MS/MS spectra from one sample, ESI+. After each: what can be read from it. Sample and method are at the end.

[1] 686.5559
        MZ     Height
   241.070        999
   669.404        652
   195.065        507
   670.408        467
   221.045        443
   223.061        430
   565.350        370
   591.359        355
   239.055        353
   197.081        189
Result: Ion formula probably C39H76NO8+. This scan alone may not settle the call. Much of the strong signal is not assigned to this ion. Elutes at 11.0 min.

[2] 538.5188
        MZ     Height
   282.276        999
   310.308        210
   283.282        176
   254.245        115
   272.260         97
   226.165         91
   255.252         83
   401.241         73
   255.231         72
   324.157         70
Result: The ion is C34H68NO3+. This scan alone may not settle the call. Elutes at 11.9 min.

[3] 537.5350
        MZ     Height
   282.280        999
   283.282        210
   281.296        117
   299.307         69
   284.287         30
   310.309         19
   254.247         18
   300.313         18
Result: Tentatively N-[2-(hexadecanoylamino)ethyl]hexadecanamide, CCCCCCCCCCCCCCCC(=O)NCCNC(=O)CCCCCCCCCCCCCCC or a related isomer (C34H68N2O2, [M+H]+). Confidence 0.68. Elutes at 11.4 min.
Ranked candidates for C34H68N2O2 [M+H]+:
  N-[2-(hexadecanoylamino)ethyl]hexadecanamide, CCCCCCCCCCCCCCCC(=O)NCCNC(=O)CCCCCCCCCCCCCCC 68%
  none of these 32%
Peak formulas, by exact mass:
  281.296 C18H37N2+
  282.280 C18H36NO+

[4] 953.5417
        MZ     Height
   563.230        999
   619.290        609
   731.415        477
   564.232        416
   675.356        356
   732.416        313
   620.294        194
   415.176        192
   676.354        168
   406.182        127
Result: Ion formula probably C56H74N4NaO8+. This ion alone may not settle the call. Confidence 0.51. Elutes at 10.8 min.
Peak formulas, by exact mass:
  676.354 C36H51N3NaO8+

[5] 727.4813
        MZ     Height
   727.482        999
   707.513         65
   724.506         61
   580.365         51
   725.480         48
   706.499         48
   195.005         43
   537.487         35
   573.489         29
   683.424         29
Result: Ion formula probably C45H69NaO4P+. This ion alone may not settle the call. Elutes at 11.1 min.

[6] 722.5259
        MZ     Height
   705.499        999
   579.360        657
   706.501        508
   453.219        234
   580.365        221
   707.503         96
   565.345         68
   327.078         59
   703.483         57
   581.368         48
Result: Ion formula probably C45H73NO4P+. This ion alone may not settle the call. Confidence 0.58. Elutes at 11.2 min.
Peak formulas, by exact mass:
  327.078 C18H16O4P+
  453.219 C27H34O4P+
  565.345 C35H50O4P+ (C10H23N lost)
  579.360 C36H52O4P+ (C9H21N lost)
  705.499 C45H70O4P+ (NH3 lost)

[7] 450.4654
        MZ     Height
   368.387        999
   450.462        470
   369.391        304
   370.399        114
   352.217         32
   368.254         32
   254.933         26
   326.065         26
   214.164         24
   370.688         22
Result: Ion formula probably C30H60NO+. This scan alone may not settle the call. Confidence 0.65. Elutes at 11.6 min.
Peak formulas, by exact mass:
  368.387 C24H50NO+ (C6H10 lost)
  450.462 C30H60NO+ (precursor)

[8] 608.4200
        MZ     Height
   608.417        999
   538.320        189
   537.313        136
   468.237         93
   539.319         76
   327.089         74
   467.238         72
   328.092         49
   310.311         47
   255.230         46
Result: Ion formula probably C36H60NNaO3P+. This ion alone may not settle the call. Elutes at 10.7 min.

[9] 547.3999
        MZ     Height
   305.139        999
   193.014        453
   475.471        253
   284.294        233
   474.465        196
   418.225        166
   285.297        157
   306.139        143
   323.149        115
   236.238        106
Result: C33H55O6+; most likely C33H54O6 as [M+H]+. No structure assigned. Confidence 0.86. Elutes at 10.8 min.
Ranked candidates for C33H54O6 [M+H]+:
  Tris(2-ethylhexyl)trimellitate, CCCCC(CC)COC(=O)c1ccc(C(=O)OCC(CC)CCCC)c(C(=O)OCC(CC)CCCC)c1 30%
  trioctyl benzene-1,2,4-tricarboxylate, CCCCCCCCOC(=O)c1ccc(C(=O)OCCCCCCCC)c(C(=O)OCCCCCCCC)c1 22%
  none of these 48%
Peak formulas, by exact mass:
  193.014 C9H5O5+
  305.139 C17H21O5+
  323.149 C17H23O6+

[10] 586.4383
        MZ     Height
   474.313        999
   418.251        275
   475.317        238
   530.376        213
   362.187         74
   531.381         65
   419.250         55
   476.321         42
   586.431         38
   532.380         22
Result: C36H61NO3P+; most likely C36H60NO3P as [M+H]+. No structure assigned. Confidence 0.82. Elutes at 10.7 min.
Ranked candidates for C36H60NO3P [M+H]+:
  CCCCN(CCCC)P(=O)(Oc1ccc(C(C)(C)C)cc1C(C)(C)C)Oc1ccc(C(C)(C)C)cc1C(C)(C)C (in silico) 11%
  CC(C)(C)c1cc(C(C)(C)C)c(OP(N)(=O)Oc2c(C(C)(C)C)cc(C(C)(C)C)cc2C(C)(C)C)c(C(C)(C)C)c1 (in silico) 3%
  none of these 86%
Peak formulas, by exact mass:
  362.187 C20H29NO3P+
  418.251 C24H37NO3P+ (C12H24 lost)
  474.313 C28H45NO3P+ (C8H16 lost)
  530.376 C32H53NO3P+ (C4H8 lost)

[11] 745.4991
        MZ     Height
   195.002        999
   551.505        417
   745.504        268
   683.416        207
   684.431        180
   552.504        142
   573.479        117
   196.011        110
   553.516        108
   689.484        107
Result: C38H75NaO10P+; most likely C38H75O10P as [M+Na]+. No structure assigned. Confidence 0.88. Elutes at 11.1 min.
Peak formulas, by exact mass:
  195.002 C3H9NaO6P+
  551.505 C35H67O4+ (C3H8NaO6P lost)
  553.516 C35H69O4+ (C3H6NaO6P lost)
  745.504 C38H75NaO10P+ (precursor)

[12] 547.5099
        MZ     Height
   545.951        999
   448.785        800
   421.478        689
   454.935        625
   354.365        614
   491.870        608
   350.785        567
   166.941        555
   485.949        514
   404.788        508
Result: Likely inorganic or metal-containing ion. Confidence 0.65. Elutes at 12.4 min.

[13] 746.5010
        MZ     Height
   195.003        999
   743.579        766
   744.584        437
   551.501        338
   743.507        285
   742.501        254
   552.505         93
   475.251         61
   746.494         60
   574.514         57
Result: Ion formula probably C38H75NaO10P+. What was isolated is the M+1 isotope of that ion. Elutes at 12.0 min.

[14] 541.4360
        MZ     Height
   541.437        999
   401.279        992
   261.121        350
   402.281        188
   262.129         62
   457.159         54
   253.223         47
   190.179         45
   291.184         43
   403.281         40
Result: Ion formula probably C30H63NaO4P+. This scan alone may not settle the call. Confidence 0.69. Elutes at 11.1 min.
Peak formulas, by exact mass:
  261.121 C10H23NaO4P+
  401.279 C20H43NaO4P+ (C10H20 lost)
  541.437 C30H63NaO4P+ (precursor)

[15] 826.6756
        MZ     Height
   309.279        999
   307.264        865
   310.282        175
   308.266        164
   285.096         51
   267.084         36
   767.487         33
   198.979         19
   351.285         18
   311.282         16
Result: Ion formula probably C48H92NO9+. This ion alone may not settle the call. Confidence 0.57. Elutes at 11.8 min.
Peak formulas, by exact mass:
  285.096 C13H17O7+
  307.264 C20H35O2+
  309.279 C20H37O2+

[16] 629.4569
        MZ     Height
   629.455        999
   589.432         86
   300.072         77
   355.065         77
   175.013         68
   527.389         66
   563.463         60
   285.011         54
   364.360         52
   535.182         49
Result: Ion formula probably C40H62NaO4+. This ion alone may not settle the call. Elutes at 11.3 min.

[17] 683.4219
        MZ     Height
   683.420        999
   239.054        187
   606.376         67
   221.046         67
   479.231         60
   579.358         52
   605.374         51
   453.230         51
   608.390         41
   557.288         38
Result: Losses from the precursor: C2H5NO2 to 608.390, C6H6 to 605.374. Elutes at 11.1 min.

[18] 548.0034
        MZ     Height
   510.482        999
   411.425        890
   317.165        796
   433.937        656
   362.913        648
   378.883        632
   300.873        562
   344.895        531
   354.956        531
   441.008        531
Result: Likely inorganic or metal-containing ion. Confidence 0.65. Elutes at 12.6 min.

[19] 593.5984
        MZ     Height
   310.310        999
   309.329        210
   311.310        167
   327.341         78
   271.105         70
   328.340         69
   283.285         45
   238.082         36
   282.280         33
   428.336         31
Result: C38H77N2O2+; most likely C38H76N2O2 as [M+H]+. No structure assigned. This scan alone may not settle the call. Confidence 0.74. Elutes at 11.6 min.
Ranked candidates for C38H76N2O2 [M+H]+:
  CCCCCCCCCCCCCCCCCC(=O)NCCNC(=O)CCCCCCCCCCCCCCCCC 41%
  CC(C)CCCCCCCCCCCCCCC(=O)NCCNC(=O)CCCCCCCCCCCCCCC(C)C 7%
  none of these 52%
Peak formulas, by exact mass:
  310.310 C20H40NO+

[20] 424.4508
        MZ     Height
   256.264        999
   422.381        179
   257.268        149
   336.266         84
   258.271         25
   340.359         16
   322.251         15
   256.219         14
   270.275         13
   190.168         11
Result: C28H58NO+; most likely C28H57NO as [M+H]+. No structure assigned. Confidence 0.89. Elutes at 10.6 min.
Ranked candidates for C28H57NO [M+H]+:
  N-dodecylhexadecanamide, CCCCCCCCCCCCCCCC(=O)NCCCCCCCCCCCC 21%
  none of these 79%
Peak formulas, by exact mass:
  256.264 C16H34NO+ (C12H24 lost)

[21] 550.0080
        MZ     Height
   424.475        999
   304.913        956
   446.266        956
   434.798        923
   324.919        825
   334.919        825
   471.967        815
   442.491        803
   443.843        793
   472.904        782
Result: Likely inorganic or metal-containing ion. Confidence 0.65. Elutes at 12.8 min.

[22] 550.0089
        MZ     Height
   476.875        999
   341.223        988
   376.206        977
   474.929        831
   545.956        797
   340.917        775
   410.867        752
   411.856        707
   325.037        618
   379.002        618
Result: Likely inorganic or metal-containing ion. Confidence 0.65. Elutes at 13.3 min.

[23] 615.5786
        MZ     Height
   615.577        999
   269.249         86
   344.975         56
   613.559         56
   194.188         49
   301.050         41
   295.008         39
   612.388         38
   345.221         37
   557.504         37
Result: Ion formula probably C38H76N2NaO2+. This ion alone may not settle the call. Elutes at 11.5 min.

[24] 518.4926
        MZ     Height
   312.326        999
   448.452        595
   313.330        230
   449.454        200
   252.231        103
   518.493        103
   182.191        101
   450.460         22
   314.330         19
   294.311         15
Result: Ion formula probably C34H64NO2+. This scan alone may not settle the call. Confidence 0.80. Elutes at 10.7 min.
Peak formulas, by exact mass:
  252.231 C16H30NO+
  312.326 C20H42NO+
  448.452 C30H58NO+ (C4H6O lost)
  518.493 C34H64NO2+ (precursor)

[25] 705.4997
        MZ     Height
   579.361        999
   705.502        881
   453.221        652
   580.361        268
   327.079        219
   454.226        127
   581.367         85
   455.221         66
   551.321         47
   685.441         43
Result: Ion formula probably C45H70O4P+. Confidence 0.72. Elutes at 11.4 min.
Ranked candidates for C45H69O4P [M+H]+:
  tris(4-nonylphenyl) phosphate, CCCCCCCCCc1ccc(OP(=O)(Oc2ccc(CCCCCCCCC)cc2)Oc2ccc(CCCCCCCCC)cc2)cc1 9%
  tris(2-nonylphenyl) phosphate, CCCCCCCCCc1ccccc1OP(=O)(Oc1ccccc1CCCCCCCCC)Oc1ccccc1CCCCCCCCC 8%
  tris[2-(7-methyloctyl)phenyl] phosphate, CC(C)CCCCCCc1ccccc1OP(=O)(Oc1ccccc1CCCCCCC(C)C)Oc1ccccc1CCCCCCC(C)C 4%
  none of these 79%
Peak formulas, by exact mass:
  453.221 C27H34O4P+
  579.361 C36H52O4P+ (C9H18 lost)
  705.502 C45H70O4P+ (precursor)

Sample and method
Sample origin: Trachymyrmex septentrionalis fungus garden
Instrument: maXis
Study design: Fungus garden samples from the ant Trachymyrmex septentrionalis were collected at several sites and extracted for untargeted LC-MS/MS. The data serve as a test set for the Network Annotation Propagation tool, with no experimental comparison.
Material: fungus garden
Extract: dichloromethane/methanol
Method: C18 reversed phase, ESI, maXis Q-TOF
Dataset: NSF T septentrionalis Fungus Gardens Extracts 01
Accession: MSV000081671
